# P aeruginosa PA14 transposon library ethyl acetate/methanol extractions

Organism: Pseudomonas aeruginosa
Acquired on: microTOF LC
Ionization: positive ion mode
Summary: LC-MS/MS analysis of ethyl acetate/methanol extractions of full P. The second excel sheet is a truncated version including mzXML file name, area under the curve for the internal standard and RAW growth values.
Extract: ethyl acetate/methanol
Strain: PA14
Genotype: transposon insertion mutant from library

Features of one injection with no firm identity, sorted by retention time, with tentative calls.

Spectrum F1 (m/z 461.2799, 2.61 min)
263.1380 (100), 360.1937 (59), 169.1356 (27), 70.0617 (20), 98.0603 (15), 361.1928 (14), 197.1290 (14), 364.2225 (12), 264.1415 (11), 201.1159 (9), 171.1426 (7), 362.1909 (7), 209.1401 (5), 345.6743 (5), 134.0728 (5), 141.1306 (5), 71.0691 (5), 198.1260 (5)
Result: Tentative composition C22H38N4NaO5+. Another ion of the same compound would help confirm this.
Fragment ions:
98.0603: C5H8NO+
360.1937: C19H26N3O4+
362.1909: C18H29NNaO5+ (loss of C4H9N3)

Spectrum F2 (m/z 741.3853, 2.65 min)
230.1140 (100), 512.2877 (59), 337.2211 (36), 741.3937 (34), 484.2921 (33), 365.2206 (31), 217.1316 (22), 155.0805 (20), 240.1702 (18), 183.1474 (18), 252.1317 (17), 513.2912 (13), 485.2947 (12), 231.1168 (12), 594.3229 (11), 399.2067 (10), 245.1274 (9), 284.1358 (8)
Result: [M+H]+ of C36H52N8O9; a weak lead is CCC(C)C(NC(=O)C1CCCN1C(=O)CNC(=O)C1CCCN1C(=O)C(N)Cc1ccccc1)C(=O)N1CCCC1C(=O)NC(CC(N)=O)C(=O)O or something close to it.
Fragment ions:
240.1702: C12H22N3O2+
741.3937: C36H53N8O9+ precursor
Candidates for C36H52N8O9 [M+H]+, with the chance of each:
CCC(C)C(NC(=O)C1CCCN1C(=O)CNC(=O)C1CCCN1C(=O)C(N)Cc1ccccc1)C(=O)N1CCCC1C(=O)NC(CC(N)=O)C(=O)O 54%
CC(C)CC(NC(=O)C1CCCN1C(=O)CNC(=O)C1CCCN1C(=O)C(N)Cc1ccccc1)C(=O)N1CCCC1C(=O)NC(CC(N)=O)C(=O)O (in silico) 3%
something else 43%

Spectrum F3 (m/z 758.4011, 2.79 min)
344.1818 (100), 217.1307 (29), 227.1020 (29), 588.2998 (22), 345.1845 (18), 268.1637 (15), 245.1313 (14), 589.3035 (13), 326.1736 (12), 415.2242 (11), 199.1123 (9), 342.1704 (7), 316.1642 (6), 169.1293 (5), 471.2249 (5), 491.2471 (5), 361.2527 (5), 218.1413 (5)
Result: Likely formula C37H55N7O10 ([M+H]+, ion C37H56N7O10+). Likely class: Carboxylic acids and derivatives.
Fragment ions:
199.1123: C14H15O+
217.1307: C8H17N4O3+
218.1413: C11H16N5+
Candidates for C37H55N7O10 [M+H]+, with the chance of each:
CC(NC(=O)C(N)C(C)C)C(=O)N1CCCC1C(=O)NC(Cc1ccccc1)C(=O)N1CCCC1C(=O)NC(CCC(=O)O)C(=O)NC(C(=O)O)C(C)C (in silico) 22%
something else 78%

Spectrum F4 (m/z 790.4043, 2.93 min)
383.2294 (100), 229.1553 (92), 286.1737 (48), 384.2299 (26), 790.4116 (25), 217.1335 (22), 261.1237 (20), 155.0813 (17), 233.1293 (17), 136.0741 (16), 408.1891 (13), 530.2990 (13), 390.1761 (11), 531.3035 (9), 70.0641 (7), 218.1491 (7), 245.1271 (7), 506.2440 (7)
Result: [M+H]+ of C41H55N7O9; a weak lead is CCC(C)C(NC(=O)C1CCCN1C(=O)CNC(=O)C1CCCN1C(=O)C(Cc1ccccc1)NC(=O)C1CCCN1C(=O)C(N)Cc1ccc(O)cc1)C(=O)O or something close to it.
Fragment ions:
70.0641: C4H8N+
155.0813: C7H11N2O2+
217.1335: C13H17N2O+
218.1491: C9H20N3O3+
229.1553: C11H21N2O3+
233.1293: C13H17N2O2+
261.1237: C14H17N2O3+
790.4116: C41H56N7O9+ precursor
Candidates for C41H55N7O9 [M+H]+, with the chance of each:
CCC(C)C(NC(=O)C1CCCN1C(=O)CNC(=O)C1CCCN1C(=O)C(Cc1ccccc1)NC(=O)C1CCCN1C(=O)C(N)Cc1ccc(O)cc1)C(=O)O 68%
something else 32%

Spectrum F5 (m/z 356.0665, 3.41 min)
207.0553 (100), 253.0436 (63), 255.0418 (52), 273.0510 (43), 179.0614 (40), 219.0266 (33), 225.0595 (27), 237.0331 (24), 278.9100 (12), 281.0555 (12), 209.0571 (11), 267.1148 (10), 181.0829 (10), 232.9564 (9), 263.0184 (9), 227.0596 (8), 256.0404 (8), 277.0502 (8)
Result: Tentative composition C17H14N3O4S+.
Fragment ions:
179.0614: C12H7N2+
207.0553: C13H7N2O+
237.0331: C10H9N2O3S+
253.0436: C14H9N2OS+
281.0555: C15H9N2O4+ (loss of C2H5NS)
Candidates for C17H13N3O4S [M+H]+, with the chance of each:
O=C(O)CNC(=O)CSC(=O)c1cccc2nc3ccccc3nc12 (in silico) 20%
something else 80%

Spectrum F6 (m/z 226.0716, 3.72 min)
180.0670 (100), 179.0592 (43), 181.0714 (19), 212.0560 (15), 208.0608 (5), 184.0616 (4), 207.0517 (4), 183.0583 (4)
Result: [M+H]+ of C13H8N2O2, probably phenazine-1-carboxylic acid, O=C(O)c1cccc2nc3ccccc3nc12. What was isolated is the M+1 isotope of that ion.

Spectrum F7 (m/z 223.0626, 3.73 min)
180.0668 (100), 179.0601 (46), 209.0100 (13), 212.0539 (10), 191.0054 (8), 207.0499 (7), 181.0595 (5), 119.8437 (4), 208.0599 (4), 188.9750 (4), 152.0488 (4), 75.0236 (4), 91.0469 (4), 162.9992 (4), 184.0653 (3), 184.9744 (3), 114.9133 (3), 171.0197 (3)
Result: Probably not a sample metabolite as such: calcium adduct ion, CaC10H15O3+.

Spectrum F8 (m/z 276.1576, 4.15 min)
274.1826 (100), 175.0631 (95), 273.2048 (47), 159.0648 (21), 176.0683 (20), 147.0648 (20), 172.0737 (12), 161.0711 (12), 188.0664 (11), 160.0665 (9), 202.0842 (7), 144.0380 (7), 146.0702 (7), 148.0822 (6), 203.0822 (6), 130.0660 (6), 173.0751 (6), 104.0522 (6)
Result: Likely formula C16H21NO3 ([M+H]+, ion C16H22NO3+). Some main peaks are unassigned, so the spectrum may be mixed.

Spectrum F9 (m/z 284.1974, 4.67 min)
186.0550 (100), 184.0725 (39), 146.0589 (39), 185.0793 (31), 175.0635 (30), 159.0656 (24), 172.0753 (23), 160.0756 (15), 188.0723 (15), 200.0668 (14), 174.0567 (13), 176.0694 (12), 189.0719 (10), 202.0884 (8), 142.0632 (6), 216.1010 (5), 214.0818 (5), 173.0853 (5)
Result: Probably not a sample metabolite as such: calcium adduct ion, CaC13H30N3O+.

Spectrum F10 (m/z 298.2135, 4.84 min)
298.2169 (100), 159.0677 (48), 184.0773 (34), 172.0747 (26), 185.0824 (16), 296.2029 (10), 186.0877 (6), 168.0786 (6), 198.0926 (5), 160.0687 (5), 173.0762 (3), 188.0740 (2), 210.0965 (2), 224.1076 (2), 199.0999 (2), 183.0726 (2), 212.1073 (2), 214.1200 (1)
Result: Likely formula C20H27NO ([M+H]+, ion C20H28NO+). Likely class: Quinolines and derivatives.
Fragment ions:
172.0747: C11H10NO+
184.0773: C12H10NO+
198.0926: C13H12NO+
298.2169: C20H28NO+ precursor
Candidates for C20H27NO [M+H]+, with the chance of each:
2-undec-3-enyl-1H-quinolin-4-one, CCCCCCCC=CCCc1cc(=O)c2ccccc2[nH]1 30%
3-ethyl-2-non-1-enyl-1H-quinolin-4-one, CCCCCCCC=Cc1[nH]c2ccccc2c(=O)c1CC 7%
4-heptyl-2,3,4,10-tetrahydro-1H-acridin-9-one, CCCCCCCC1CCCc2c1[nH]c1ccccc1c2=O 4%
something else 59%

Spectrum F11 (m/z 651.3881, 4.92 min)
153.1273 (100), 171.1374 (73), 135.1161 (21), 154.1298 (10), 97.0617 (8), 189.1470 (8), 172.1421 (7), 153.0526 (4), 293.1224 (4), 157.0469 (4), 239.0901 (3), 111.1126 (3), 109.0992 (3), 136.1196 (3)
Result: [M+H]+ of C32H58O13; a weak lead is Rha-Rha-C10-C10, CCCCCCCC(CC(=O)O)OC(=O)CC(CCCCCCC)OC1OC(C)C(O)C(O)C1OC1OC(C)C(O)C(O)C1O or something close to it. Likely class: Fatty Acyls.
Fragment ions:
135.1161: C10H15+
153.1273: C10H17O+
171.1374: C10H19O2+
189.1470: C10H21O3+
293.1224: C12H21O8+
Candidates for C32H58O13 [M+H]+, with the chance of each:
Rha-Rha-C10-C10, CCCCCCCC(CC(=O)O)OC(=O)CC(CCCCCCC)OC1OC(C)C(O)C(O)C1OC1OC(C)C(O)C(O)C1O 62%
CCCCCCCC(CC(=O)O)OC(=O)CC(CCCCCCC)OC1OC(C)C(O)C(OC2OC(C)C(O)C(O)C2O)C1O 12%
something else 26%

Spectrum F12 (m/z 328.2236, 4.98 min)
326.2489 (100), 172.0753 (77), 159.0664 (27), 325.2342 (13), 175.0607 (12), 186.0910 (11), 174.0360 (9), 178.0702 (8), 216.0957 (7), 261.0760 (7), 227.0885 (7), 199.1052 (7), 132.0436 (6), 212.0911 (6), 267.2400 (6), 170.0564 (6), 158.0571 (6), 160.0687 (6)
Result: Likely formula C21H29NO2 ([M+H]+, ion C21H30NO2+). Likely class: Quinolines and derivatives.
Fragment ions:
132.0436: C8H6NO+
172.0753: C11H10NO+
186.0910: C12H12NO+
Candidates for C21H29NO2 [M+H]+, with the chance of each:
1-hydroxy-3-methyl-2-[(E)-undec-2-enyl]quinolin-4-one, CCCCCCCCC=CCc1c(C)c(=O)c2ccccc2n1O 12%
CCCCCCC=CCCCCc1cc(O)c2ccccc2[n+]1[O-] (in silico) 10%
something else 78%

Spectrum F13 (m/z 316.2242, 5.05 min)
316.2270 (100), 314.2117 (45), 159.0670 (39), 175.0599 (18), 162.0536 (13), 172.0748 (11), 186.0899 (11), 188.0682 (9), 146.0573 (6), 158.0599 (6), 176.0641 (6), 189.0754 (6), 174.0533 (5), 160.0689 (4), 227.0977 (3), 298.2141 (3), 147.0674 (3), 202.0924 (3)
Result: Likely formula C20H29NO2 ([M+H]+, ion C20H30NO2+).

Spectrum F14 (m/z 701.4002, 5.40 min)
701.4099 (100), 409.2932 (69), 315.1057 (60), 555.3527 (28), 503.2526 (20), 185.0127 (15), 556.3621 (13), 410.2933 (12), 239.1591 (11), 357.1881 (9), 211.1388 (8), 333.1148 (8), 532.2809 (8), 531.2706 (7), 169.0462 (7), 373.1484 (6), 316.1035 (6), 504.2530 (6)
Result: [M+Na]+ of C34H62O13; a weak lead is CCCCCCCCCC(CC(=O)O)OC(=O)CC(CCCCCCC)OC1OC(C)C(O)C(O)C1OC1OC(C)C(O)C(O)C1O or something close to it. Likely class: Fatty Acyls.
Fragment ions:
169.0462: C6H10NaO4+
239.1591: C12H24NaO3+
503.2526: C24H39O11+
701.4099: C34H62NaO13+ precursor
Candidates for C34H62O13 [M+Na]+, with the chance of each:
CCCCCCCCCC(CC(=O)O)OC(=O)CC(CCCCCCC)OC1OC(C)C(O)C(O)C1OC1OC(C)C(O)C(O)C1O 38%
something else 62%

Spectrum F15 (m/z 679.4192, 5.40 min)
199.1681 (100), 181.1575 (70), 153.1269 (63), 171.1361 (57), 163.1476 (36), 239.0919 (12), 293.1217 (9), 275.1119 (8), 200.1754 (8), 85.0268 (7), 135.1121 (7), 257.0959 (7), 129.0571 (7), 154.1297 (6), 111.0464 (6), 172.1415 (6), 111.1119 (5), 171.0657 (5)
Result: [M+H]+ of C34H62O13; a weak lead is CCCCCCCCCC(CC(=O)OC(CCCCCCC)CC(=O)O)OC1OC(C)C(O)C(O)C1OC1OC(C)C(O)C(O)C1O or something close to it. Likely class: Fatty Acyls.
Fragment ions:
85.0268: C4H5O2+
153.1269: C10H17O+
163.1476: C12H19+
171.0657: C8H11O4+
171.1361: C10H19O2+
181.1575: C12H21O+
199.1681: C12H23O2+
239.0919: C12H15O5+
257.0959: C19H13O+
275.1119: C12H19O7+
293.1217: C12H21O8+
Candidates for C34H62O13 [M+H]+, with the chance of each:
CCCCCCCCCC(CC(=O)OC(CCCCCCC)CC(=O)O)OC1OC(C)C(O)C(O)C1OC1OC(C)C(O)C(O)C1O 18%
CCCCCCCCCC(CC(=O)O)OC(=O)CC(CCCCCCC)OC1OC(C)C(O)C(O)C1OC1OC(C)C(O)C(O)C1O 14%
something else 68%

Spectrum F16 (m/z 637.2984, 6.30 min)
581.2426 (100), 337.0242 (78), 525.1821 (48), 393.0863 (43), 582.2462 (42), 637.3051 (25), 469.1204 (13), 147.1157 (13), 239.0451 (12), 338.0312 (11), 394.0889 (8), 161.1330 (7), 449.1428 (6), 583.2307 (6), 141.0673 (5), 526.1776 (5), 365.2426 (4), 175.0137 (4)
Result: Tentative composition C33H51O8P2+.
Fragment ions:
141.0673: C4H14O3P+
147.1157: C11H15+
161.1330: C12H17+
393.0863: C15H23O8P2+
469.1204: C21H27O8P2+
525.1821: C25H35O8P2+
581.2426: C29H43O8P2+ (loss of C4H8)
637.3051: C33H51O8P2+ precursor
Candidates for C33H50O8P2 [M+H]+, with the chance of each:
CC(C)(C)c1ccc(OP2(=O)OCC3(CO2)COP(=O)(Oc2ccc(C(C)(C)C)cc2C(C)(C)C)OC3)c(C(C)(C)C)c1 47%
something else 53%

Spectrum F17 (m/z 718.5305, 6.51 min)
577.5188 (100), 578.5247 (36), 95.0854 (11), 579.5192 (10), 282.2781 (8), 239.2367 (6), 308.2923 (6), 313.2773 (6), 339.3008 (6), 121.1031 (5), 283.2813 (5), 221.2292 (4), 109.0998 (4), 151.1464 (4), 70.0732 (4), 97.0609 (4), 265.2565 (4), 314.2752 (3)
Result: Likely formula C39H76NO8P ([M+H]+, ion C39H77NO8P+).
Fragment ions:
95.0854: C7H11+
239.2367: C16H31O+
282.2781: C18H36NO+
308.2923: C20H38NO+
339.3008: C25H39+
577.5188: C37H69O4+

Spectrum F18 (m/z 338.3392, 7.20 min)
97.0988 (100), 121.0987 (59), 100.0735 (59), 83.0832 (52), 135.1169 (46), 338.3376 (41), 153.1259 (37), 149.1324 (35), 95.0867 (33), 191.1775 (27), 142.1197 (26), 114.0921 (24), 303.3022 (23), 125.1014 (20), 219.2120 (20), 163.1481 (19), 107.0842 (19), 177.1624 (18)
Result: Tentative composition C22H44NO+. Some main peaks are unassigned, so the spectrum may be mixed.

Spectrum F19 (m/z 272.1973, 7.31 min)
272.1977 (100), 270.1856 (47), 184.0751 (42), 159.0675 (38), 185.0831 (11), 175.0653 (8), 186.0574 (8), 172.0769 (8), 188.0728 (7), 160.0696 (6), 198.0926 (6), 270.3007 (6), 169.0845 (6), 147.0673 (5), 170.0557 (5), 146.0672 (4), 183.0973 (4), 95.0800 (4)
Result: Probably not a sample metabolite as such: magnesium adduct ion, MgC13H27N3Na+. This scan alone may not settle the call.

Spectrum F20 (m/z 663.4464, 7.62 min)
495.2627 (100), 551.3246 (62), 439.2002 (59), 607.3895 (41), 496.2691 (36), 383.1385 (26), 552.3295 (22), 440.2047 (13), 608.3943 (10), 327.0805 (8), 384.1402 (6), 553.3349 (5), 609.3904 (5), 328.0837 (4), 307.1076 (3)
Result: [M+H]+ of C42H63O4P, probably Tris(2,4-di-tert-butylphenyl)phosphate, CC(C)(C)c1ccc(OP(=O)(Oc2ccc(C(C)(C)C)cc2C(C)(C)C)Oc2ccc(C(C)(C)C)cc2C(C)(C)C)c(C(C)(C)C)c1. Likely class: Organic phosphoric acids and derivatives.
Fragment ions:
383.1385: C22H24O4P+
439.2002: C26H32O4P+
495.2627: C30H40O4P+
551.3246: C34H48O4P+
607.3895: C38H56O4P+ (loss of C4H8)
Candidates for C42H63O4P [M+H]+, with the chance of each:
Tris(2,4-di-tert-butylphenyl)phosphate, CC(C)(C)c1ccc(OP(=O)(Oc2ccc(C(C)(C)C)cc2C(C)(C)C)Oc2ccc(C(C)(C)C)cc2C(C)(C)C)c(C(C)(C)C)c1 84%
something else 16%

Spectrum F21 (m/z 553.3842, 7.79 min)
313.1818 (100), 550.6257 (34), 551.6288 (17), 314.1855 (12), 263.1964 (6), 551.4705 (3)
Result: Tentative composition C30H58NaO5S+.
Fragment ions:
263.1964: C15H28NaO2+
Candidates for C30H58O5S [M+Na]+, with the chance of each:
Didodecyl 3,3'-sulphinylbispropionate, CCCCCCCCCCCCOC(=O)CC[S+]([O-])CCC(=O)OCCCCCCCCCCCC 37%
something else 63%

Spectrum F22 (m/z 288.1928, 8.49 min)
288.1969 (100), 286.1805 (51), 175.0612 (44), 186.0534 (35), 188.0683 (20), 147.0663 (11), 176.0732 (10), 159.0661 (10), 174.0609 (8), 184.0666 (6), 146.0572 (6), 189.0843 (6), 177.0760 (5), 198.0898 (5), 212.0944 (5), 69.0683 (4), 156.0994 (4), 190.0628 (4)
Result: Tentative composition C18H26NO2+.
